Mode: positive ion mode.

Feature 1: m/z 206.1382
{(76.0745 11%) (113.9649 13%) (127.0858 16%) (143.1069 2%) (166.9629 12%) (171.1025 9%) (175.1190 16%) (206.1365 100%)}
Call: Small ions: 143.1069 C8H15O2+, 76.0745 C3H10NO+. No formula scored well. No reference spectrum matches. Retention 3.1 min.

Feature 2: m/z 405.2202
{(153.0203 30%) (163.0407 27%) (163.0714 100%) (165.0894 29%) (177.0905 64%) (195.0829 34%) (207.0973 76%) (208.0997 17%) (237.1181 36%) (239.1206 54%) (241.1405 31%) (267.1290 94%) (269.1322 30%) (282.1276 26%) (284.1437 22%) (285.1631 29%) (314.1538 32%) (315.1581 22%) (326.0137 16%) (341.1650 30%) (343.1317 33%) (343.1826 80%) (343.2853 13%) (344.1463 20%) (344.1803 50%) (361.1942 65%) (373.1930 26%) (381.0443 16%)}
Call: Mass differences fit CH4O to 373.1930. No formula scored well. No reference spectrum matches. Retention 3.1 min.

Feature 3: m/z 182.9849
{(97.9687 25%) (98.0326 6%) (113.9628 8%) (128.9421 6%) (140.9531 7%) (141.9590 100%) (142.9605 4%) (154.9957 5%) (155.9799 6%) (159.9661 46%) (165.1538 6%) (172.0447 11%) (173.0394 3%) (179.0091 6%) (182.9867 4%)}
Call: Reads as inorganic or metal-containing ion. Retention 2.9 min.

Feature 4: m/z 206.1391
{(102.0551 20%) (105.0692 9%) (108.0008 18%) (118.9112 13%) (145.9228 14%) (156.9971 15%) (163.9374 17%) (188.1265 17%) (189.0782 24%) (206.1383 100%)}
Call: Tentative composition C9H20NO4+. Retention 3.0 min.

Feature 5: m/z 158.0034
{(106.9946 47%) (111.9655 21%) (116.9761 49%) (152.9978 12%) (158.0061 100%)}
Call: Reads as inorganic or metal-containing ion. A better scan would help confirm this. Retention 3.1 min.

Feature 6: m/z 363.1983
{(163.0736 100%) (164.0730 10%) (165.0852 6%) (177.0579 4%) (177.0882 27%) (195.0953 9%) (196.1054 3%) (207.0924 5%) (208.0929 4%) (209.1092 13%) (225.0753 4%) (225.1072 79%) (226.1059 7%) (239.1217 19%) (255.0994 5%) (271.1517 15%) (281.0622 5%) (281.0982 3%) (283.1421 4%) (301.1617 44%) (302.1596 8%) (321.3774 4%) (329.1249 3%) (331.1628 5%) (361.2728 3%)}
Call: Ion C13H27N6O6+, likely [M+H]+ of C13H26N6O6; structure open. Retention 3.2 min.
Ranked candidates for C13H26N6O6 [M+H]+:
51% COCN(CO)c1nc(N(CO)COC)nc(N(COC)COC)n1
8% COCN(COC)c1nc(N(CO)CO)nc(N(COC)COC)n1
41% not listed
Fragment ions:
177.0882: C7H9N6+
225.1072: C7H17N2O6+
271.1517: C10H19N6O3+ (loss of C3H8O3)
301.1617: C11H21N6O4+ (loss of C2H6O2)

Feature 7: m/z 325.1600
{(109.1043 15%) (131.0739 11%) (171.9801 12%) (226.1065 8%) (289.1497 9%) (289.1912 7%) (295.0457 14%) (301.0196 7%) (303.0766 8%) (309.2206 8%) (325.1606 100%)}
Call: Tentative composition C11H22N6NaO4+. Another ion of the same compound would help confirm this. Retention 2.8 min.

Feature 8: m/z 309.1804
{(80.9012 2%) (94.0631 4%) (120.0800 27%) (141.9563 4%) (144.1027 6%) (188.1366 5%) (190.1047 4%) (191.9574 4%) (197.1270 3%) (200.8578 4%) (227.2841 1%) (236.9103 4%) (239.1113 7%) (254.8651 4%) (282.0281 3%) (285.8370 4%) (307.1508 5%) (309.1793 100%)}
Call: Tentatively Bestatin, CC(C)CC(NC(=O)C(O)C(N)Cc1ccccc1)C(=O)O or a related isomer (C16H24N2O4, [M+H]+). Retention 2.9 min.

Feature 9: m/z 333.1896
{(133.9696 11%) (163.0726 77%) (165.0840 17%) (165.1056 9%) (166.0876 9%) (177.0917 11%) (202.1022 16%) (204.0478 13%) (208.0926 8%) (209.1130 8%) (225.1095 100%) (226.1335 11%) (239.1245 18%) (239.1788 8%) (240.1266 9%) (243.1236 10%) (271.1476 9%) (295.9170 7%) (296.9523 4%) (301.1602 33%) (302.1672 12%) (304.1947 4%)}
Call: Tentatively COCNc1nc(N(CO)COC)nc(N(COC)COC)n1 or a related isomer (C12H24N6O5, [M+H]+). Retention 3.2 min.
Ranked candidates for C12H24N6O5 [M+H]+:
28% COCN(COC)c1nc(NCO)nc(N(COC)COC)n1
24% COCNc1nc(N(CO)COC)nc(N(COC)COC)n1
10% COCN(C)c1nc(N(CO)COC)nc(N(CO)COC)n1
38% not listed
Fragment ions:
163.0726: C6H7N6+
204.0478: C5H8N4O5+•
208.0926: C6H14N3O5+
209.1130: C7H17N2O5+
225.1095: C10H15N3O3+•
239.1245: C9H15N6O2+ (loss of C3H10O3)
301.1602: C11H21N6O4+ (loss of CH4O)

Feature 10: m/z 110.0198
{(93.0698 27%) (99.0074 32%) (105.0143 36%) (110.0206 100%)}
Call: Reads as magnesium adduct ion (MgC2H7O2Na+). A better scan would help confirm this. Retention 3.2 min.

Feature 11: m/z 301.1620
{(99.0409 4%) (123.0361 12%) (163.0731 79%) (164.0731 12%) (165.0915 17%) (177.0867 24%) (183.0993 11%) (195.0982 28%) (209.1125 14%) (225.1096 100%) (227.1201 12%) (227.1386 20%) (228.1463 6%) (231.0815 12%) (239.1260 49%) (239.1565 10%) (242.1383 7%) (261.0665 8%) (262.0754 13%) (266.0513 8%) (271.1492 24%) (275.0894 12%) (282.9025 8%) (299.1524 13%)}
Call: Ion C11H21N6O4+, likely [M+H]+ of C11H20N6O4; structure open. Retention 3.0 min.
Ranked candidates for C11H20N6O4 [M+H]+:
10% COCNc1nc(NC(C)=O)nc(N(COC)COC)n1
7% COCNc1nc(N(C)COC)nc(N(C=O)COC)n1
83% not listed
Fragment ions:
163.0731: C6H7N6+
177.0867: C6H13N2O4+
183.0993: C6H11N6O+
195.0982: C7H11N6O+
225.1096: C8H13N6O2+ (loss of C3H8O2)
228.1463: C9H18N5O2+ (loss of C2H3NO2)
239.1260: C9H15N6O2+ (loss of C2H6O2)
271.1492: C10H19N6O3+ (loss of CH2O)

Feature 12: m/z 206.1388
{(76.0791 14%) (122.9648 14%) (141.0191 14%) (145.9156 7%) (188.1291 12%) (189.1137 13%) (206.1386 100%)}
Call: Composition C9H20NO4+; not identified further. Retention 3.1 min.

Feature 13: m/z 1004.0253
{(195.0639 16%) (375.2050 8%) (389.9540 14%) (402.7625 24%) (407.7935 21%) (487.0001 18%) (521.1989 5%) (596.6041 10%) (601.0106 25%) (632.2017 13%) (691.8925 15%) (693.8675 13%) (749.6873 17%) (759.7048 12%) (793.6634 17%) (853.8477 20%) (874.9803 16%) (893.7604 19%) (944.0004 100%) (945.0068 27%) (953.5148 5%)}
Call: Mass differences fit C2H4O2 to 944.0004, C5H7NO3 to 874.9803. No formula scored well. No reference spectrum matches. Retention 2.9 min.

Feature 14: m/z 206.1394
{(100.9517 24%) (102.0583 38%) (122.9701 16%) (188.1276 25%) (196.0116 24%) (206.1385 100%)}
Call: Ion C9H20NO4+, likely [M+H]+ of C9H19NO4; structure open. Retention 2.9 min.

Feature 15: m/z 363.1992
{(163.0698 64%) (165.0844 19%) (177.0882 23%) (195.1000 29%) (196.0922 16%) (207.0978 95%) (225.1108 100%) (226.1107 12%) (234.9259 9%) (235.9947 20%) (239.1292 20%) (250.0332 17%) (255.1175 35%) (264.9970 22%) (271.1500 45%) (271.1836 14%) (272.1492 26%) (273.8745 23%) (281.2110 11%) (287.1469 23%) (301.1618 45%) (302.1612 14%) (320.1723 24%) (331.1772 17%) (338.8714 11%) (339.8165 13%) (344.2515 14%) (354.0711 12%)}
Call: Ion C13H27N6O6+, likely [M+H]+ of C13H26N6O6; structure open. Retention 3.1 min.
Ranked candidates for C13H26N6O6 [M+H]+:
51% COCN(CO)c1nc(N(CO)COC)nc(N(COC)COC)n1
8% COCN(COC)c1nc(N(CO)CO)nc(N(COC)COC)n1
41% not listed
Fragment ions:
177.0882: C7H9N6+
196.0922: C5H14N3O5+
207.0978: C7H15N2O5+
271.1500: C10H19N6O3+ (loss of C3H8O3)
272.1492: C11H20N4O4+•
287.1469: C10H19N6O4+ (loss of C3H8O2)
301.1618: C11H21N6O4+ (loss of C2H6O2)

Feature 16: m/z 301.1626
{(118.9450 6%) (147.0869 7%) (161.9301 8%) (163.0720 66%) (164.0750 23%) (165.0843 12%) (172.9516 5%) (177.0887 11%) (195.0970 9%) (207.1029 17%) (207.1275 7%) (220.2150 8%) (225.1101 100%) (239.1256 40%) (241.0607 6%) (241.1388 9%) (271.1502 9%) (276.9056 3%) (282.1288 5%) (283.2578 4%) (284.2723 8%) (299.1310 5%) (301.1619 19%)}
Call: Ion C11H21N6O4+, likely [M+H]+ of C11H20N6O4; structure open. A better scan would help confirm this. Retention 3.0 min.
Ranked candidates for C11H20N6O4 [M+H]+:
7% COCNc1nc(NC(C)=O)nc(N(COC)COC)n1
5% COCNc1nc(N(C)COC)nc(N(C=O)COC)n1
88% not listed
Fragment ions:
147.0869: C4H11N4O2+
177.0887: C9H11N3O+•
225.1101: C8H13N6O2+ (loss of C3H8O2)
239.1256: C9H15N6O2+ (loss of C2H6O2)
271.1502: C10H19N6O3+ (loss of CH2O)
301.1619: C11H21N6O4+ precursor

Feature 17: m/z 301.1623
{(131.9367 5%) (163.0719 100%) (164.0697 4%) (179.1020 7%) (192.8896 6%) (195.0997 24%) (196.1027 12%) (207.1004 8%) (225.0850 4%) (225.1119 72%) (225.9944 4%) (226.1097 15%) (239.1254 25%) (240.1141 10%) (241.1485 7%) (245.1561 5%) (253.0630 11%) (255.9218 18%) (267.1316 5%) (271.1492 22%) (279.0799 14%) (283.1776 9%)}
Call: Ion C11H21N6O4+, likely [M+H]+ of C11H20N6O4; structure open. Retention 3.0 min.
Fragment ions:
179.1020: C6H15N2O4+
195.0997: C7H11N6O+
225.1119: C10H15N3O3+•
239.1254: C9H15N6O2+ (loss of C2H6O2)

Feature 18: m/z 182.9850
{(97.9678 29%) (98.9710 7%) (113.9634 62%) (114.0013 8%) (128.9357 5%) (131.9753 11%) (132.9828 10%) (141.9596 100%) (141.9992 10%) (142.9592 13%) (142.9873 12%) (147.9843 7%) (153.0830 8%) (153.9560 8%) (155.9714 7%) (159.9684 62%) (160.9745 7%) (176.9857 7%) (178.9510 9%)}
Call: Reads as inorganic or metal-containing ion. Retention 2.8 min.

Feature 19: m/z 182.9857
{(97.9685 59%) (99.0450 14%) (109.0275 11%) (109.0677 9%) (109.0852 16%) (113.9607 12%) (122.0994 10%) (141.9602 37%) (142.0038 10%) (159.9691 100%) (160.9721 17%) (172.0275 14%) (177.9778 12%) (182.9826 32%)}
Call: Reads as inorganic or metal-containing ion. Retention 2.8 min.

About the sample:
Organism or sample type: Homo sapiens
Instrument: maXis
Clinical group: severe dental caries
Extract: methanol-water (4:1)
Material: saliva
Dentition stage: Mixed
Method: C18 reverse phase, ESI positive, maXis
Data set: Children Saliva
Tags: Saliva Childhood Caries Health
